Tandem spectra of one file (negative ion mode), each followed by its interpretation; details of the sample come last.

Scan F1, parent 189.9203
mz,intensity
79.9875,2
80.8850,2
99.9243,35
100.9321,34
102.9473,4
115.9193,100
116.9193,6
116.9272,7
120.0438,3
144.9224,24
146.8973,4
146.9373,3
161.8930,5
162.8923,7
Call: Reads as inorganic or metal-containing ion. Estimated probability 0.80. tR 1255 s. CE 21.5.

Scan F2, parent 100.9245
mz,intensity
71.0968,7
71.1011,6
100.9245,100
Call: Reads as inorganic or metal-containing ion. This scan alone may not settle the call. Estimated probability 0.78. The spectrum may be mixed. tR 1256 s. CE 21.5.

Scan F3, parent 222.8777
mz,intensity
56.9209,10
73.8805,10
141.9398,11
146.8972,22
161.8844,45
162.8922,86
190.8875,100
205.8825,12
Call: Reads as inorganic or metal-containing ion. Estimated probability 0.80. tR 1257 s. CE 21.5.

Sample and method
Organism: Solanum lycopersicum
Mass spectrometer: Thermo Q Exactive Plus Orbitrap
Method: C30 reversed phase, negative mode
Extract: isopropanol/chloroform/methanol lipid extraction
Treatment: control (no waterlogging)
Material: roots
Strain: Moneymaker
This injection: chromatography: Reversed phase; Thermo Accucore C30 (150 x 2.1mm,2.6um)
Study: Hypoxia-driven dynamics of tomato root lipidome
